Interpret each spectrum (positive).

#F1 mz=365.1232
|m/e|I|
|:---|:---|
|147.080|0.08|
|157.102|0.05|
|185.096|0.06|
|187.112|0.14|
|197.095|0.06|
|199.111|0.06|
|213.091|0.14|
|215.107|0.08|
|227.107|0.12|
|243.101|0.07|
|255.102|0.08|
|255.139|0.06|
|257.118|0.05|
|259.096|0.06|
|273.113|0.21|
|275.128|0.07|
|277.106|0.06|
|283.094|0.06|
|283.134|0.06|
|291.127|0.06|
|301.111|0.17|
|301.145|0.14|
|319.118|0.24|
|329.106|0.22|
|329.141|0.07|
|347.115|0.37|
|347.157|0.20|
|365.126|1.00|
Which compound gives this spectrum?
Likely calcium adduct ion: CaC16H25N2O3S+. Estimated probability 0.71. Observed at 3.6 min.

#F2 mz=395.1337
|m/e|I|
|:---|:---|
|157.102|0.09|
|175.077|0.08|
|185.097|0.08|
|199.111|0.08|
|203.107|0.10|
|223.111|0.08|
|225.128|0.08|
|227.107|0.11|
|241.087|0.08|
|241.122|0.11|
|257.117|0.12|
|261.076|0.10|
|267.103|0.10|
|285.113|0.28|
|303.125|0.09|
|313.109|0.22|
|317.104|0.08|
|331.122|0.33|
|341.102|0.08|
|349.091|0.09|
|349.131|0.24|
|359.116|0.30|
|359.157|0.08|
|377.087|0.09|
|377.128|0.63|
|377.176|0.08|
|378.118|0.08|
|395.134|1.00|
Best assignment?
Best ion formula, uncertain: C19H23O9+. Estimated probability 0.65. Observed at 3.4 min.
Peak formulas, by exact mass: 157.102 = C12H13+; 185.097 = C13H13O+; 203.107 = C13H15O2+; 223.111 = C16H15O+; 225.128 = C16H17O+; 227.107 = C15H15O2+; 241.087 = C15H13O3+; 241.122 = C16H17O2+; 257.117 = C16H17O3+; 261.076 = C14H13O5+; 267.103 = C17H15O3+; 285.113 = C17H17O4+; 313.109 = C18H17O5+ loss of CH6O4; 317.104 = C17H17O6+ loss of C2H6O3; 341.102 = C19H17O6+ loss of 3 H2O; 349.091 = C17H17O8+ loss of C2H6O; 395.134 = precursor

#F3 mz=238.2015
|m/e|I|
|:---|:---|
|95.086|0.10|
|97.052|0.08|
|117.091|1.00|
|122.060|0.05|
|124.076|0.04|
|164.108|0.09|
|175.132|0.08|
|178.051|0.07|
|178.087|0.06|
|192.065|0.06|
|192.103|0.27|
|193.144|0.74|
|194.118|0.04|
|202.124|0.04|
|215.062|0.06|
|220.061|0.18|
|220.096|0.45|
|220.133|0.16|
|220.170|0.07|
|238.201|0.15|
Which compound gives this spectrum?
Ion C11H28NO4+, likely [M+NH4]+ of C11H24O4; structure open. Estimated probability 0.84. Observed at 3.4 min.
Peak formulas, by exact mass: 95.086 = C7H11+; 117.091 = C6H13O2+; 175.132 = C9H19O3+ loss of C2H9NO; 193.144 = C9H21O4+ loss of C2H7N; 238.201 = precursor

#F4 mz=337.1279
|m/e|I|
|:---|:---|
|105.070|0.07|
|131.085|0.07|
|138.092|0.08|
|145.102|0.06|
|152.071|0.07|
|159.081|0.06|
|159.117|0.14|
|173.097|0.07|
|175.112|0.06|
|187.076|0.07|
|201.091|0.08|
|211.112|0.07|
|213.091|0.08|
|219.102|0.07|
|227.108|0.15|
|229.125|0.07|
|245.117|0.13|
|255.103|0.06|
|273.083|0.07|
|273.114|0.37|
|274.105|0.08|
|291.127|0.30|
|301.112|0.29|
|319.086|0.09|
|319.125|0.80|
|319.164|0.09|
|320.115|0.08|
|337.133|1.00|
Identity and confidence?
Small ions: 159.117 C12H15+, 152.071 C8H10NO2+, 145.102 C11H13+, 138.092 C8H12NO+, 131.085 C10H11+, 105.070 C8H9+. Observed at 3.6 min.

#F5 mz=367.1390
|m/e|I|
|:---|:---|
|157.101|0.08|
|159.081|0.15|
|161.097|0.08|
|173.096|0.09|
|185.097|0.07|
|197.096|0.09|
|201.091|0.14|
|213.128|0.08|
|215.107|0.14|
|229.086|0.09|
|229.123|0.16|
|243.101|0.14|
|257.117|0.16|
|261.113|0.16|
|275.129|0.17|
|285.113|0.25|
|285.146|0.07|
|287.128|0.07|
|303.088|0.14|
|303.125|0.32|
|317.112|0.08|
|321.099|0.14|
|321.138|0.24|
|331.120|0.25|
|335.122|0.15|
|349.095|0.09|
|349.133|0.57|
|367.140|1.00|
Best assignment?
Ion C18H23O8+, likely [M+H]+ of C18H22O8; structure open. Estimated probability 0.93. Observed at 3.6 min.
Peak formulas, by exact mass: 157.101 = C12H13+; 159.081 = C11H11O+; 161.097 = C11H13O+; 173.096 = C12H13O+; 185.097 = C13H13O+; 197.096 = C14H13O+; 201.091 = C13H13O2+; 213.128 = C15H17O+; 215.107 = C14H15O2+; 229.086 = C14H13O3+; 229.123 = C15H17O2+; 243.101 = C15H15O3+; 257.117 = C16H17O3+; 261.113 = C15H17O4+; 275.129 = C16H19O4+ loss of C2H4O4; 285.113 = C17H17O4+ loss of CH6O4; 287.128 = C17H19O4+ loss of CH4O4; 303.088 = C16H15O6+ loss of C2H8O2; 367.140 = precursor

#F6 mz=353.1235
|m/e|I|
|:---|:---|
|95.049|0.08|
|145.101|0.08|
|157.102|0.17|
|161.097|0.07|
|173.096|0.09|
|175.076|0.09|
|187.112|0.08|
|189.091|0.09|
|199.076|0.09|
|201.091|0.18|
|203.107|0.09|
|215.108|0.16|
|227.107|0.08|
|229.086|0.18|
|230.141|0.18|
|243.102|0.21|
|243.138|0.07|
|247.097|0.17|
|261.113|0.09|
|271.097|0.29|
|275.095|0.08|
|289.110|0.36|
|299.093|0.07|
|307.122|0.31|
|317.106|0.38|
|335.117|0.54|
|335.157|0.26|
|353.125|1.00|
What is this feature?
Best ion formula, uncertain: C17H21O8+. Estimated probability 0.60. Observed at 3.4 min.
Peak formulas, by exact mass: 95.049 = C6H7O+; 145.101 = C11H13+; 157.102 = C12H13+; 161.097 = C11H13O+; 173.096 = C12H13O+; 175.076 = C11H11O2+; 187.112 = C13H15O+; 189.091 = C12H13O2+; 199.076 = C13H11O2+; 201.091 = C13H13O2+; 203.107 = C13H15O2+; 215.108 = C14H15O2+; 227.107 = C15H15O2+; 229.086 = C14H13O3+; 243.102 = C15H15O3+; 247.097 = C14H15O4+; 261.113 = C15H17O4+ loss of C2H4O4; 271.097 = C16H15O4+ loss of CH6O4; 299.093 = C17H15O5+ loss of 3 H2O; 353.125 = precursor

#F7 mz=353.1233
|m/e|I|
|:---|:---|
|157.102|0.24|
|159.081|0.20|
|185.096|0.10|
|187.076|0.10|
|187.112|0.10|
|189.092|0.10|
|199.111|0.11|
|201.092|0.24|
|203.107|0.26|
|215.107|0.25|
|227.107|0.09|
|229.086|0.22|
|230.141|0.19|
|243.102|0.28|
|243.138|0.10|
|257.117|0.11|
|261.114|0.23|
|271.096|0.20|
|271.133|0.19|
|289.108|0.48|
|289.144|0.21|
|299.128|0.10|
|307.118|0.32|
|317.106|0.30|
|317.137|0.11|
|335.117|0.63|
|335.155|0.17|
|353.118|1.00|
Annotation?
Mass differences fit CH2O2 to 307.118, CH2O2 + H2O to 289.108. Small ions: 157.102 C12H13+. Observed at 3.6 min.

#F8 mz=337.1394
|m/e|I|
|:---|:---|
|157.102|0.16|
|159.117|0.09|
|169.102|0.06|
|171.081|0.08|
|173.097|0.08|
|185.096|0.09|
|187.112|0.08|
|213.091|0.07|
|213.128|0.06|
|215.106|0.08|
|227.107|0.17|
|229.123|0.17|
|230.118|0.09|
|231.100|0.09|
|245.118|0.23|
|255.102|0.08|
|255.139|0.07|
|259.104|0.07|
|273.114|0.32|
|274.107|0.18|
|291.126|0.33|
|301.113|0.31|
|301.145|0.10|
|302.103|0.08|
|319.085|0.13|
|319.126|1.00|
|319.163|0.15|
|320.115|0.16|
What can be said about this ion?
Small ions: 159.117 C12H15+, 157.102 C12H13+. Observed at 3.6 min.

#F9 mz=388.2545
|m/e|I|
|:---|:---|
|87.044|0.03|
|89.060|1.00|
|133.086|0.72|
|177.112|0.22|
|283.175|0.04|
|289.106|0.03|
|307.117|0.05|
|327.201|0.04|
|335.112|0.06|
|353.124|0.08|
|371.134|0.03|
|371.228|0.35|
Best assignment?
Likely Octaethylene glycol, OCCOCCOCCOCCOCCOCCOCCOCCO (C16H34O9, [M+NH4]+). Class: Organooxygen compounds. Estimated probability 0.90. Observed at 3.5 min.
Structure candidates for C16H34O9 [M+NH4]+, most likely first: Octaethylene glycol, OCCOCCOCCOCCOCCOCCOCCOCCO 90%; something else 10%
Peak formulas, by exact mass: 89.060 = C4H9O2+ (piece *CCOCCO); 133.086 = C6H13O3+ (piece *CCOCCOCCO); 177.112 = C8H17O4+ (piece *CCOCCOCCOCCO); 327.201 = C14H31O8+ (piece *OCCOCCOCCOCCOCCOCCOCCO); 371.228 = C16H35O9+ loss of NH3

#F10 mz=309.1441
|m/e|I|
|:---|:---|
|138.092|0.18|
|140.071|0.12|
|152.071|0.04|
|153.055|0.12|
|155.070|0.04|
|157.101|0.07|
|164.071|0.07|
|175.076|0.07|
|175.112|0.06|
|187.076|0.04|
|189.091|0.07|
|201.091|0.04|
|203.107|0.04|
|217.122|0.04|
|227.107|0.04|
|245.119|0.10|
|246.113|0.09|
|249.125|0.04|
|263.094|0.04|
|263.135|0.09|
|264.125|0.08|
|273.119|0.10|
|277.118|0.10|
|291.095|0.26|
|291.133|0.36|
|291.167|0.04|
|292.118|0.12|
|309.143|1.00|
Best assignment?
Mass differences fit NH3 to 292.118, H2O to 291.133, CH4O to 277.118. Small ions: 157.101 C12H13+, 153.055 C8H9O3+, 152.071 C8H10NO2+, 140.071 C7H10NO2+, 138.092 C8H12NO+. Observed at 3.4 min.

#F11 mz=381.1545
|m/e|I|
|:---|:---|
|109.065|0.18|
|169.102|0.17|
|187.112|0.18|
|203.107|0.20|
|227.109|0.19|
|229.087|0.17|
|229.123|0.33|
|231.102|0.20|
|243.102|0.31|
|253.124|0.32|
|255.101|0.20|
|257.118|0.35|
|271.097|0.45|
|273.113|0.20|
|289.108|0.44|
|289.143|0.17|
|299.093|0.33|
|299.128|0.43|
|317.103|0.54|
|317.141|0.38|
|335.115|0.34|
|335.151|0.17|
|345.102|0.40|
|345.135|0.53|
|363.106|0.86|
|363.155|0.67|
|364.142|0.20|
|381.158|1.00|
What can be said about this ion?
Small ions: 169.102 C13H13+, 109.065 C7H9O+. Observed at 3.6 min.

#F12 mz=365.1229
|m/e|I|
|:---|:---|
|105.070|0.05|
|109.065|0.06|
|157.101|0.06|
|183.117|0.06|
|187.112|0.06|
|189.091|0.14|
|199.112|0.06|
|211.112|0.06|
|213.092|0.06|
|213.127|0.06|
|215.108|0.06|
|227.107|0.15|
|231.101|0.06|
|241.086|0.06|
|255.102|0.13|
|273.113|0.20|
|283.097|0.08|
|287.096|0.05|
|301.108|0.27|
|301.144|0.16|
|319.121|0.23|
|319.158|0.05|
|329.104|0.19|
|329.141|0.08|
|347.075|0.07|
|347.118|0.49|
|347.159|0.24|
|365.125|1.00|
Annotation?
Best ion formula, uncertain: C18H21O8+. Estimated probability 0.85. Observed at 3.5 min.
Peak formulas, by exact mass: 105.070 = C8H9+; 109.065 = C7H9O+; 157.101 = C12H13+; 183.117 = C14H15+; 187.112 = C13H15O+; 189.091 = C12H13O2+; 199.112 = C14H15O+; 211.112 = C15H15O+; 213.092 = C14H13O2+; 213.127 = C15H17O+; 215.108 = C14H15O2+; 227.107 = C15H15O2+; 231.101 = C14H15O3+; 241.086 = C15H13O3+; 255.102 = C16H15O3+; 273.113 = C16H17O4+ loss of C2H4O4; 283.097 = C17H15O4+ loss of CH6O4; 301.108 = C17H17O5+ loss of CH2O2 + H2O; 329.104 = C18H17O6+ loss of 2 H2O; 365.125 = precursor

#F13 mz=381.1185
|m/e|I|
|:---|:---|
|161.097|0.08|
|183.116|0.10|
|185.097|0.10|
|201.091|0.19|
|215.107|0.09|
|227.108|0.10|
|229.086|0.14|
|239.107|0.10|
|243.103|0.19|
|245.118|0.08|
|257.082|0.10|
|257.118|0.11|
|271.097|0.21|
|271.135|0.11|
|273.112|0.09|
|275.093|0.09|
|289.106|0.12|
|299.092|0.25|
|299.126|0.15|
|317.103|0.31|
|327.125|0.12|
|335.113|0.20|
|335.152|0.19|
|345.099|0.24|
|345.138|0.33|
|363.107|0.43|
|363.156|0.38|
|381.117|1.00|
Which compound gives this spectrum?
Best ion formula, uncertain: C18H21O9+. Estimated probability 0.58. Observed at 3.5 min.
Peak formulas, by exact mass: 161.097 = C11H13O+; 183.116 = C14H15+; 185.097 = C13H13O+; 201.091 = C13H13O2+; 215.107 = C14H15O2+; 229.086 = C14H13O3+; 239.107 = C16H15O2+; 243.103 = C15H15O3+; 245.118 = C15H17O3+; 257.082 = C15H13O4+; 257.118 = C16H17O3+; 271.097 = C16H15O4+; 273.112 = C16H17O4+; 275.093 = C15H15O5+; 289.106 = C16H17O5+ loss of C2H4O4; 299.092 = C17H15O5+ loss of CH6O4; 317.103 = C17H17O6+ loss of CH2O2 + H2O; 335.113 = C17H19O7+ loss of CH2O2; 363.107 = C18H19O8+ loss of H2O; 381.117 = precursor

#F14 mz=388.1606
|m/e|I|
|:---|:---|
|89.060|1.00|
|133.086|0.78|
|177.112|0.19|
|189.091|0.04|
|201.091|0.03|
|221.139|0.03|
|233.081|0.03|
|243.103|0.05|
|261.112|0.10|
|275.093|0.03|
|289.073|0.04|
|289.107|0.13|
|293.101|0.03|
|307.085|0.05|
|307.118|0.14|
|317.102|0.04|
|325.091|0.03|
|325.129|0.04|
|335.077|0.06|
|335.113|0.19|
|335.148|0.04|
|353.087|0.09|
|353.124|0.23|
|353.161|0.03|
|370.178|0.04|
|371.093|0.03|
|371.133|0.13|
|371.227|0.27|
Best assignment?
Ion C17H26NO9+, likely [M+NH4]+ of C17H22O9; structure open. Estimated probability 0.83. Observed at 3.5 min.
Peak formulas, by exact mass: 89.060 = C4H9O2+; 133.086 = C6H13O3+; 177.112 = C8H17O4+; 243.103 = C15H15O3+; 261.112 = C15H17O4+; 289.107 = C16H17O5+ loss of CH9NO4; 307.118 = C16H19O6+ loss of CH7NO3; 317.102 = C17H17O6+ loss of H9NO3; 325.129 = C16H21O7+ loss of CH5NO2; 335.113 = C17H19O7+ loss of 2 H2O + NH3; 353.124 = C17H21O8+ loss of H2O + NH3; 371.133 = C17H23O9+ loss of NH3

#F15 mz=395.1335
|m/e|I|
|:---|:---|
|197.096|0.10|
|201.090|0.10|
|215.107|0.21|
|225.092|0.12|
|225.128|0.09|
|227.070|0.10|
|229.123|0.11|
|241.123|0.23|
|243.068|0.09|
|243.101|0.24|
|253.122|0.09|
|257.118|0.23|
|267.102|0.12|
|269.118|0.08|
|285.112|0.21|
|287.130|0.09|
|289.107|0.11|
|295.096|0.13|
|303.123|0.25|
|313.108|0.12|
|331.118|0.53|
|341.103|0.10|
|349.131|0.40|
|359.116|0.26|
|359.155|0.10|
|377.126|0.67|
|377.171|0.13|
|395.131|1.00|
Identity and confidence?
Mass differences fit 3 H2O to 341.103, CH2O2 + H2O to 331.118. Ranked ion formulas (unconfirmed): C20H19N4O5+, score 0.11. Observed at 3.6 min.

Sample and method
Source given for the study: environmental samples
Instrument: Q-Exactive
Preparation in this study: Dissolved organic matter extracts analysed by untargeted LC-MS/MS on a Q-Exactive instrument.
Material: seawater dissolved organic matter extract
Method: Q-Exactive LC-MS/MS
Study: DOM Scripps Pier - 02162016
MassIVE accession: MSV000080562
